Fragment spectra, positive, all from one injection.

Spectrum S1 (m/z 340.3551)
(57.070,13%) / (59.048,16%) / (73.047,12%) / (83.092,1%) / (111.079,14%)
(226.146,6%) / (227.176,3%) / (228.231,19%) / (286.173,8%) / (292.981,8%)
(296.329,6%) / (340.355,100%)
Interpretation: Ion formula probably C22H46NO+. A better scan would help confirm this. RT = 1041 s

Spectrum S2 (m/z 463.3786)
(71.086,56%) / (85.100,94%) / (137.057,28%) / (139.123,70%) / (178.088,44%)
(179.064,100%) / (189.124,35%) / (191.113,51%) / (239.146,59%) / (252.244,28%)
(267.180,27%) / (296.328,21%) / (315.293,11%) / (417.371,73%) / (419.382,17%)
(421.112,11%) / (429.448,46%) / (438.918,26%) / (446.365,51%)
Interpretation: Low-mass fragments fit 139.123 C8H15N2+, 85.100 C6H13+, 71.086 C5H11+. No confident formula. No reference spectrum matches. RT = 1075 s

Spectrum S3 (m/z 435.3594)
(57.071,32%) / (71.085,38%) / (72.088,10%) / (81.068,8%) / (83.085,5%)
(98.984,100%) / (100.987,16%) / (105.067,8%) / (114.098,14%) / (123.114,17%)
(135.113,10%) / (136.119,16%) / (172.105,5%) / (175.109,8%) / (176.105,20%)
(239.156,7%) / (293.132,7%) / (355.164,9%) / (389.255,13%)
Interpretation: [M+H]+ of C24H51O4P; a weak lead is Tris(2-ethylhexyl)phosphate, CCCCC(CC)COP(=O)(OCC(CC)CCCC)OCC(CC)CCCC or something close to it. RT = 1056 s

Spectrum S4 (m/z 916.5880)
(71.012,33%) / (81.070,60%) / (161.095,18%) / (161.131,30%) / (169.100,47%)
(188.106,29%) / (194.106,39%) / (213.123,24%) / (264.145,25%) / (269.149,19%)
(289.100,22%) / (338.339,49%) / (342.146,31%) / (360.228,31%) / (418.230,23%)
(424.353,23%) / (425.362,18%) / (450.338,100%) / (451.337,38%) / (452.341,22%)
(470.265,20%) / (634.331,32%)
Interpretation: Low-mass fragments fit 81.070 C6H9+, 71.012 C3H3O2+. No confident formula. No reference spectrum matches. RT = 1068 s

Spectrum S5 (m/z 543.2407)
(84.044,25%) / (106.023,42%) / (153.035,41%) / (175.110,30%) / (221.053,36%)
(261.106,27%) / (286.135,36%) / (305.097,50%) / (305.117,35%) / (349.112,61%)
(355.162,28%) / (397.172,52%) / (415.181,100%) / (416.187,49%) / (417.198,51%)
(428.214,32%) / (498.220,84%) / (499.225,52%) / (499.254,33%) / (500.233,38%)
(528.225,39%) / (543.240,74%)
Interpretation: Mass differences fit HNCO to 500.233, CH3NO to 498.220. Low-mass fragments fit 84.044 C4H6NO+. No confident formula. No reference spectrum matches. RT = 1074 s

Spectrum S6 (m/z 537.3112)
(71.084,6%) / (130.049,12%) / (213.127,6%) [C15H17O+] / (241.139,8%) / (241.192,6%)
(281.295,9%) / (282.274,3%) / (299.303,5%) / (305.179,4%) / (327.079,7%) [C18H16O4P+]
(331.300,6%) [C23H39O+] / (397.159,24%) / (397.257,3%) / (399.360,8%) / (423.276,12%)
(466.246,4%) / (467.232,79%) [C28H36O4P+ (loss of C5H10)] / (468.234,7%) / (470.247,8%) / (519.321,5%)
(537.311,100%) [C33H46O4P+ precursor]
Interpretation: Likely formula C33H45O4P ([M+H]+, ion C33H46O4P+). Likely class: Organic phosphoric acids and derivatives. A better scan would help confirm this. RT = 1062 s.
Chance of each structure for C33H45O4P [M+H]+: tris[4-(2-methylbutan-2-yl)phenyl] phosphate, CCC(C)(C)c1ccc(OP(=O)(Oc2ccc(C(C)(C)CC)cc2)Oc2ccc(C(C)(C)CC)cc2)cc1, p=35%; tris[2-(2-methylbutan-2-yl)phenyl] phosphate, CCC(C)(C)c1ccccc1OP(=O)(Oc1ccccc1C(C)(C)CC)Oc1ccccc1C(C)(C)CC, p=13%; something else, p=52%

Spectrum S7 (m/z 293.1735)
(57.033,6%) [C3H5O+] / (57.070,27%) [C4H9+] / (71.084,17%) / (140.970,16%) / (149.023,100%) [C8H5O3+]
(150.025,18%) / (254.286,15%) / (275.236,10%)
Interpretation: Likely formula C17H24O4 ([M+H]+, ion C17H25O4+). Likely class: Benzene and substituted derivatives. A better scan would help confirm this. RT = 1043 s.
Chance of each structure for C17H24O4 [M+H]+: monoisononyl phthalate, CC(C)CCCCCCOC(=O)c1ccccc1C(=O)O, p=12%; 1-O-butyl 2-O-pentyl benzene-1,2-dicarboxylate, CCCCCOC(=O)c1ccccc1C(=O)OCCCC, p=7%; 2-nonoxycarbonylbenzoic acid, CCCCCCCCCOC(=O)c1ccccc1C(=O)O, p=4%; something else, p=77%

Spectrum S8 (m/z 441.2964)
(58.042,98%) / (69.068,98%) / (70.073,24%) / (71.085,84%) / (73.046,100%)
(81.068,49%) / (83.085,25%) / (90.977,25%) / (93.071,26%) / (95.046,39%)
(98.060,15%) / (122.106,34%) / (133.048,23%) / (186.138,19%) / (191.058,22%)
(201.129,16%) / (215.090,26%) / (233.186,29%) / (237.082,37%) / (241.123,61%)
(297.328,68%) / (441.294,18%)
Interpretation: Ion formula probably C26H42NaO4+. A better scan would help confirm this. RT = 1064 s

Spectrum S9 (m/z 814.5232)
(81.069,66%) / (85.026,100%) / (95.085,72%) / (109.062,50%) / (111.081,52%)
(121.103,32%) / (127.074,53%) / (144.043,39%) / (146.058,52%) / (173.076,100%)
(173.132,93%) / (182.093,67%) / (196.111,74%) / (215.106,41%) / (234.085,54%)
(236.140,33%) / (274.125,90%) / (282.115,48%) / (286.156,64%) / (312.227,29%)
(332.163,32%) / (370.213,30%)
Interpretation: Low-mass fragments fit 173.132 C13H17+, 111.081 C7H11O+, 95.085 C7H11+. No confident formula. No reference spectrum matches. RT = 1073 s

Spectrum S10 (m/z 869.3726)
(83.047,4%) / (117.089,6%) / (119.085,100%) [C9H11+] / (194.155,5%) / (223.052,6%) [C11H12O3P+]
(226.984,26%) / (263.083,12%) [C14H16O3P+] / (341.129,16%) / (342.131,5%) / (365.223,7%) [C21H34O3P+]
(377.162,5%) [C17H31O5P2+] / (459.204,9%) [C22H37O6P2+] / (515.137,10%) / (516.137,8%) / (539.173,11%) [C29H33O6P2+]
(595.198,5%) [C32H37O7P2+] / (633.219,6%) / (673.248,18%) / (713.279,5%) [C41H47O7P2+] / (751.294,8%)
(791.321,5%) [C47H53O7P2+ (loss of C6H6)] / (792.327,5%)
Interpretation: Likely formula C53H58O7P2 ([M+H]+, ion C53H59O7P2+). A better scan would help confirm this. RT = 1077 s.
Chance of each structure for C53H58O7P2 [M+H]+: CC(C)(c1ccccc1)c1ccc(OP2OCC3(CO2)COP(=O)(Oc2ccc(C(C)(C)c4ccccc4)cc2C(C)(C)c2ccccc2)OC3)c(C(C)(C)c2ccccc2)c1 (in silico), p=11%; something else, p=89%

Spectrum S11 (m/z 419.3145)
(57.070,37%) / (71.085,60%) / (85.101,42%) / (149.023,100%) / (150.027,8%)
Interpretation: Ranked ion formulas (unconfirmed): C26H43O4+ (score 0.86, explains 78%). Under C26H43O4+: peaks explained: 149.023 C8H5O3+, 85.101 C6H13+, 71.085 C5H11+, 57.070 C4H9+. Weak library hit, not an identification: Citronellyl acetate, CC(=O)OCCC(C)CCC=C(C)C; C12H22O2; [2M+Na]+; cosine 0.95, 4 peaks. RT = 1051 s

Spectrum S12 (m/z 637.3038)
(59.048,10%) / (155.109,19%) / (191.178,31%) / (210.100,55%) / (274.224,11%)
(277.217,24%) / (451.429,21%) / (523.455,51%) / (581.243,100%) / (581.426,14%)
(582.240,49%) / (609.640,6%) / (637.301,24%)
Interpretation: Mass differences fit C4H8 to 581.243. Low-mass fragments fit 59.048 C3H7O+. No confident formula. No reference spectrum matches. RT = 1040 s

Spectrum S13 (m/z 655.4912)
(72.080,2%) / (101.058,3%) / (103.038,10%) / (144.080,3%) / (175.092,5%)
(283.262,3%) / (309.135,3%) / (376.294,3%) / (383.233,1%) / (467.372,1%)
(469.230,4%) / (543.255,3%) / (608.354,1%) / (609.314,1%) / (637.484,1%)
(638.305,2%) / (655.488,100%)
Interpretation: Low-mass fragments fit 144.080 C10H10N+, 72.080 C4H10N+. No confident formula. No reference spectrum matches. RT = 1080 s

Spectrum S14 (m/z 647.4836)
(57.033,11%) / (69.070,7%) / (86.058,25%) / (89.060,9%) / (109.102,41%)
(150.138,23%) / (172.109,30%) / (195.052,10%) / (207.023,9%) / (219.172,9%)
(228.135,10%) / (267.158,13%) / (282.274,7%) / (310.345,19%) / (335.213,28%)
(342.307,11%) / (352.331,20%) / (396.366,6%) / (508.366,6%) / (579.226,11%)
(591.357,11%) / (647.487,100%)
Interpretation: Low-mass fragments fit 109.102 C8H13+, 89.060 C4H9O2+, 69.070 C5H9+, 57.033 C3H5O+. No confident formula. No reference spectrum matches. RT = 1064 s

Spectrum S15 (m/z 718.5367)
(57.034,77%) [C3H5O+] / (109.099,73%) / (119.084,61%) / (120.044,100%) [C7H6NO+] / (145.097,51%)
(147.122,34%) / (148.115,29%) / (185.097,52%) [C13H13O+] / (200.107,52%) [C13H14NO+] / (201.109,35%)
(245.103,27%) / (257.225,100%) [C19H29+] / (269.185,36%) / (344.218,28%) [C14H35NO6P+] / (382.275,34%) [C25H36NO2+]
(383.270,52%) [C22H40O3P+] / (414.368,73%) / (438.297,45%) [C21H45NO6P+] / (442.361,44%) / (548.203,69%)
(577.528,51%) [C34H74O4P+] / (661.449,28%)
Interpretation: Tentatively the lipid PE 34:1 (C39H76NO8P, [M+H]+). RT = 1077 s

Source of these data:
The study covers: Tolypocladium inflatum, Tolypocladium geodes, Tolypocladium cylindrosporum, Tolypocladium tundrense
Mass spectrometer: 6545 Q-TOF LC/MS
Preparation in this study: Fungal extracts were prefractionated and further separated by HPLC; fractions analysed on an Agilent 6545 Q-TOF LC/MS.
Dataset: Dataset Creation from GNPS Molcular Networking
